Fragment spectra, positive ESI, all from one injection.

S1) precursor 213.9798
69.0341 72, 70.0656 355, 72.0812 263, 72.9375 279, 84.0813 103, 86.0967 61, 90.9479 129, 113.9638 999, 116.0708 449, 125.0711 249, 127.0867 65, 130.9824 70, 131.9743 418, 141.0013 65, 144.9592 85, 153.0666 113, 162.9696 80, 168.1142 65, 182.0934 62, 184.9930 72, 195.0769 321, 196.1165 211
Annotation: Reads as inorganic or metal-containing ion. (p = 0.80). tR 0.4 min.

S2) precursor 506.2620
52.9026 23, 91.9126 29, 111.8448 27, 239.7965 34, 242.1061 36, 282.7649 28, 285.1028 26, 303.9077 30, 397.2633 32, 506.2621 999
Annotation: Composition C27H37N3NaO5+; not identified further. Another ion of the same compound would help confirm this. tR 3.4 min.

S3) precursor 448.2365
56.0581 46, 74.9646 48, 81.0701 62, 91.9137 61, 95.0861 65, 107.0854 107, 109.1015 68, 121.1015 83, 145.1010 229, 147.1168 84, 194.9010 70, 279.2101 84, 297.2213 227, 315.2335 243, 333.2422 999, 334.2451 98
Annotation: Likely formula C21H34O7S ([M+NH4]+, ion C21H38NO7S+). Some main peaks are unassigned, so the spectrum may be mixed. tR 3.5 min.

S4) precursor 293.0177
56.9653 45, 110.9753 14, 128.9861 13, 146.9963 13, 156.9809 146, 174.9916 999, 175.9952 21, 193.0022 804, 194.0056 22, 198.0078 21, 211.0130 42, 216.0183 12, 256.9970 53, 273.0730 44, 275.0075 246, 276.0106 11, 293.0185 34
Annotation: Reads as metal adduct ion. (p = 0.62). tR 0.4 min.

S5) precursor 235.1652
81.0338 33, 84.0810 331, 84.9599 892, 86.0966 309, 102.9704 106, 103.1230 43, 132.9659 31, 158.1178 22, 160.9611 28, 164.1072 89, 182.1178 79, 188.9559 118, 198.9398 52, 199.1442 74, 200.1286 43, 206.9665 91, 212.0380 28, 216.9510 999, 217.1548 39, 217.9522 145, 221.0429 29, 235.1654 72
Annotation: Tentative composition C10H23N2O4+. Another ion of the same compound would help confirm this. Some main peaks are unassigned, so the spectrum may be mixed. tR 0.2 min.

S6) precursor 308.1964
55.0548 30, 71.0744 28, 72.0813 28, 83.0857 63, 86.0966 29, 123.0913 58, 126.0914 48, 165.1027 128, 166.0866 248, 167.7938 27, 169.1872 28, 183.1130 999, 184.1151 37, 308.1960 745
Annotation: Tentative composition C16H26N3O3+. (p = 0.66). tR 2.8 min.
Peak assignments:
  83.0857 C6H11+
  123.0913 C7H11N2+ loss of C9H15NO3
  126.0914 C7H12NO+ loss of C9H14N2O2
  165.1027 C9H13N2O+ loss of C7H13NO2
  166.0866 C9H12NO2+ loss of C7H14N2O
  183.1130 C9H15N2O2+ loss of C7H11NO
  308.1960 C16H26N3O3+ precursor

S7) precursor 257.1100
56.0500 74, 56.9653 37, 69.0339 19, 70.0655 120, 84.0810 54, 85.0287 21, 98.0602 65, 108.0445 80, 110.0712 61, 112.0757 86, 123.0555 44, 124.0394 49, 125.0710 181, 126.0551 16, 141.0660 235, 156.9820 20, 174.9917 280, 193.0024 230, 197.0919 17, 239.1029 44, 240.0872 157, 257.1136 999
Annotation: By mass alone: 112.0757 C6H10NO+, 98.0602 C5H8NO+, 85.0287 C4H5O2+, 84.0810 C5H10N+, 70.0655 C4H8N+, 69.0339 C4H5O+, 56.0500 C3H6N+. Commonly read as 84.0810 (lysine or pipecolate immonium), 70.0655 (proline immonium), though other structures fit. tR 0.4 min.

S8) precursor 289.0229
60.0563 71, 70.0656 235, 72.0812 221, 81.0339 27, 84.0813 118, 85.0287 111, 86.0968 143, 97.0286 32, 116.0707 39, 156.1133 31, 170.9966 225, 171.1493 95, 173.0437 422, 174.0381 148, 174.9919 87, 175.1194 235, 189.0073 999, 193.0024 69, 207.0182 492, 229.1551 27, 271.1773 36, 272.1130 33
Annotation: By mass alone: 86.0968 C5H12N+, 85.0287 C4H5O2+, 84.0813 C5H10N+, 72.0812 C4H10N+, 70.0656 C4H8N+. Commonly read as 70.0656 (proline immonium), though other structures fit. tR 0.5 min.

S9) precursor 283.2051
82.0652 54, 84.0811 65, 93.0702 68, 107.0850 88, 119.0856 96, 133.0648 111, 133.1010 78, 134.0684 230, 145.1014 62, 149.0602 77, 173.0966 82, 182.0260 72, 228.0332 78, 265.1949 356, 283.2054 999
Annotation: Mass differences fit H2O to 265.1949. By mass alone: 145.1014 C11H13+, 133.1010 C10H13+, 119.0856 C9H11+, 107.0850 C8H11+, 93.0702 C7H9+, 82.0652 C5H8N+. tR 3.6 min.

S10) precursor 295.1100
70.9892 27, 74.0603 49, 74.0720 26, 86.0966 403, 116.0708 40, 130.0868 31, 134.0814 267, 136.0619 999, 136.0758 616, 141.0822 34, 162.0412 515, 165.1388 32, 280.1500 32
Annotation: By mass alone: 162.0412 C6H4N5O+, 136.0758 C8H10NO+, 136.0619 C5H6N5+, 134.0814 C5H12NO3+, 86.0966 C5H12N+. Commonly read as 136.0758 (tyrosine immonium), 136.0619 (protonated adenine), 86.0966 (leucine or isoleucine immonium), though other structures fit. tR 2.0 min.

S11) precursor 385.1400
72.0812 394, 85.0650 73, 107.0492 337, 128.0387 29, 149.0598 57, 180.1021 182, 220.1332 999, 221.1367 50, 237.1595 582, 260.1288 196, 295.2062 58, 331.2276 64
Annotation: By mass alone: 107.0492 C7H7O+, 85.0650 C5H9O+, 72.0812 C4H10N+. Ranked ion formulas (unconfirmed): C15H26N2NaO6S+ (score 0.17, explains 91%). tR 3.2 min.

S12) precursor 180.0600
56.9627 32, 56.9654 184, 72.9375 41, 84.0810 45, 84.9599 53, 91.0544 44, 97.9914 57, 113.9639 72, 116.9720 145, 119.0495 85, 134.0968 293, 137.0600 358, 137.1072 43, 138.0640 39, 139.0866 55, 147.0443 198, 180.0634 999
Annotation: By mass alone: 91.0544 C7H7+. tR 0.5 min.

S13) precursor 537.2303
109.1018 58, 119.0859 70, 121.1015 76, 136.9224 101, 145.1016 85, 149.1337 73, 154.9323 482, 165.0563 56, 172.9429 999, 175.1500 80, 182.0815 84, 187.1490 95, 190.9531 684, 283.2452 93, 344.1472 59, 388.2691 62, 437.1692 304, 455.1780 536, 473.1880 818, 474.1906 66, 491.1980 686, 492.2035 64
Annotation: By mass alone: 145.1016 C11H13+, 121.1015 C9H13+, 119.0859 C9H11+, 109.1018 C8H13+. tR 4.3 min.

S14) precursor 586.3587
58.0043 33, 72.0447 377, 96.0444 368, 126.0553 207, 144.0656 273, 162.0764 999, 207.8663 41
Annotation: Ranked ion formulas (unconfirmed): C30H52NO10+ (score 0.79, explains 94%). If C30H52NO10+: assigned ions: 162.0764 C6H12NO4+, 144.0656 C6H10NO3+, 126.0553 C6H8NO2+, 96.0444 C5H6NO+, 72.0447 C3H6NO+. tR 2.8 min.

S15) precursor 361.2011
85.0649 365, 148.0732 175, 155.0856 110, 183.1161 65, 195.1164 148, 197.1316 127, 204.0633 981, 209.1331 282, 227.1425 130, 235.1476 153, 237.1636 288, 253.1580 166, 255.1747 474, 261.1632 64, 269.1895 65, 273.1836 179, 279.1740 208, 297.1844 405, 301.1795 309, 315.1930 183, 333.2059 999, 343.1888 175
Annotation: Likely formula C21H28O5 ([M+H]+, ion C21H29O5+). (p = 0.70). tR 3.4 min.
Peak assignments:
  85.0649 C5H9O+
  155.0856 C12H11+
  183.1161 C14H15+ loss of C7H14O5
  195.1164 C15H15+ loss of C6H14O5
  209.1331 C16H17+ loss of C5H12O5
  227.1425 C16H19O+ loss of C5H10O4
  235.1476 C18H19+ loss of C3H10O5
  237.1636 C18H21+ loss of C3H8O5
  253.1580 C18H21O+ loss of C3H8O4
  255.1747 C18H23O+ loss of C3H6O4
  261.1632 C20H21+ loss of CH8O5
  269.1895 C19H25O+ loss of C2H4O4
  279.1740 C20H23O+ loss of CH6O4
  297.1844 C20H25O2+ loss of CH2O2 + H2O
  301.1795 C19H25O3+ loss of C2H4O2
  333.2059 C20H29O4+ loss of CO

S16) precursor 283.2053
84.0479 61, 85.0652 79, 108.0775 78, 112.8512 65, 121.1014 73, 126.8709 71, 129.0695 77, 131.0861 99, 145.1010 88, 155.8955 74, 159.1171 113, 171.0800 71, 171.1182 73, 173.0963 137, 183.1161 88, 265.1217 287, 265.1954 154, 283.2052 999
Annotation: Tentative composition C20H27O+. (p = 0.89). tR 2.8 min.
Peak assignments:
  85.0652 C5H9O+ loss of C15H18
  121.1014 C9H13+ loss of C11H14O
  129.0695 C10H9+ loss of C10H18O
  131.0861 C10H11+ loss of C10H16O
  145.1010 C11H13+ loss of C9H14O
  159.1171 C12H15+ loss of C8H12O
  171.0800 C12H11O+ loss of C8H16
  173.0963 C12H13O+ loss of C8H14
  265.1954 C20H25+ loss of H2O
  283.2052 C20H27O+ precursor
Possible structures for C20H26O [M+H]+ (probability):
  C=C1C=C2C=CC3C4CCC(=O)C4(C)CCC3C2(C)CC1: 0.10
  none of these: 0.90

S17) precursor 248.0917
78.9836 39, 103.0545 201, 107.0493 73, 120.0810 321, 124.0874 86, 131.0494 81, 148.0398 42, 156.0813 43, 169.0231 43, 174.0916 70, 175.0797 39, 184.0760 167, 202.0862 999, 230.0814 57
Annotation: [M+H-H2O]+ of C13H15NO5; best candidate, uncertain: N-succinyl-phenylalanine, O=C(O)CCC(=O)NC(Cc1ccccc1)C(=O)O. (p = 0.52). tR 2.8 min.
Peak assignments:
  103.0545 C8H7+ loss of C5H7NO4
  107.0493 C7H7O+ loss of C6H7NO3
  120.0810 C8H10N+ loss of C5H4O4
  131.0494 C9H7O+ loss of C4H7NO3
  148.0398 C8H6NO2+ loss of C5H8O2
  156.0813 C11H10N+ loss of C2H4O4
  174.0916 C11H12NO+ loss of C2H2O3
  184.0760 C12H10NO+ loss of CH2O2 + H2O
  202.0862 C12H12NO2+ loss of CH2O2
  230.0814 C13H12NO3+ loss of H2O
Possible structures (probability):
  N-succinyl-phenylalanine, O=C(O)CCC(=O)NC(Cc1ccccc1)C(=O)O as [M+H-H2O]+: 0.52
  2-(2,5-dioxopyrrolidin-1-yl)-3-phenylpropanoic acid, O=C(O)C(Cc1ccccc1)N1C(=O)CCC1=O as [M+H]+: 0.10
  none of these: 0.38

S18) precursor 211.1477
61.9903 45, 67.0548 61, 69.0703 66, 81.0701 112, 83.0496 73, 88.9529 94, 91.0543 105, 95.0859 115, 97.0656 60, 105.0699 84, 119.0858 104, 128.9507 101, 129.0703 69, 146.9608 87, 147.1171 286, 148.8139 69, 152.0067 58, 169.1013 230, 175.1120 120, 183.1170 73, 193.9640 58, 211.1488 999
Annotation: Tentative composition C16H19+. Possibly formed in the source. (p = 0.64). tR 4.0 min.
Peak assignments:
  67.0548 C5H7+ loss of C11H12
  69.0703 C5H9+ loss of C11H10
  81.0701 C6H9+ loss of C10H10
  91.0543 C7H7+ loss of C9H12
  95.0859 C7H11+ loss of C9H8
  105.0699 C8H9+ loss of C8H10
  119.0858 C9H11+ loss of C7H8
  129.0703 C10H9+ loss of C6H10
  147.1171 C11H15+ loss of C5H4
  169.1013 C13H13+ loss of C3H6
  183.1170 C14H15+ loss of C2H4
  211.1488 C16H19+ precursor

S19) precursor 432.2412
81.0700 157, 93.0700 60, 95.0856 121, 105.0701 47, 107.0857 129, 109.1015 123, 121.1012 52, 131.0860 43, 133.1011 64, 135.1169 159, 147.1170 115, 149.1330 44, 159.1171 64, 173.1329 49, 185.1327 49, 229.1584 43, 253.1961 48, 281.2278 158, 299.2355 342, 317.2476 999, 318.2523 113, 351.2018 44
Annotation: By mass alone: 159.1171 C12H15+, 147.1170 C11H15+, 135.1169 C10H15+, 133.1011 C10H13+, 121.1012 C9H13+, 109.1015 C8H13+, 107.0857 C8H11+, 95.0856 C7H11+, 93.0700 C7H9+, 81.0700 C6H9+. Ranked ion formulas (unconfirmed): C24H35ClN3O2+ (score 0.42, explains 92%). tR 4.1 min.

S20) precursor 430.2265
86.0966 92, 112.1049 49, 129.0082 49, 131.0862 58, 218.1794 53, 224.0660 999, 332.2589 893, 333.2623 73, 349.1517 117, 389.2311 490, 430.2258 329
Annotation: By mass alone: 131.0862 C10H11+, 86.0966 C5H12N+. tR 3.3 min.

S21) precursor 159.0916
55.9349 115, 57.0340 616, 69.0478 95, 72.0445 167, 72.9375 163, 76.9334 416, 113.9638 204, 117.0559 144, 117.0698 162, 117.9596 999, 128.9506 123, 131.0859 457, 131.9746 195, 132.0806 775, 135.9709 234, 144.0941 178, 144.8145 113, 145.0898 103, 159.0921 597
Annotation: Tentative composition C10H11N2+. Another ion of the same compound would help confirm this. tR 4.1 min.

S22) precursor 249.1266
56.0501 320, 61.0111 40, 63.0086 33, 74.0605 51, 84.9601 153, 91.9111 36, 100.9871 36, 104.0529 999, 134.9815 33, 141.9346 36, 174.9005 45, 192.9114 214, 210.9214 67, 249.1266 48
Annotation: [M+H]+ of C10H20N2O3S; a weak lead is met-val, CSCCC(N)C(=O)NC(C(=O)O)C(C)C or something close to it. (p = 0.60). tR 2.3 min.
Peak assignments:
  56.0501 C3H6N+ loss of C7H15NO3S
  74.0605 C3H8NO+ loss of C7H13NO2S
  104.0529 C4H10NS+ loss of C6H11NO3
  249.1266 C10H21N2O3S+ precursor
Possible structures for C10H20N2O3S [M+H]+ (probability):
  met-val, CSCCC(N)C(=O)NC(C(=O)O)C(C)C: 0.22
  none of these: 0.78

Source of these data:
Species: Rattus norvegicus
Mass spectrometer: Q Exactive
Study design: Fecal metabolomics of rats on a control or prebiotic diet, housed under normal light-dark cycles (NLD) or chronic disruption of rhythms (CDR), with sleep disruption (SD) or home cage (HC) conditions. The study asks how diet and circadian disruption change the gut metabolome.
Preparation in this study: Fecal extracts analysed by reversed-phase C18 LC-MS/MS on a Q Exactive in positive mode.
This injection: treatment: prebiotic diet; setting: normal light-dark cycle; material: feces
Project: ONR Primary - Rat - fecal
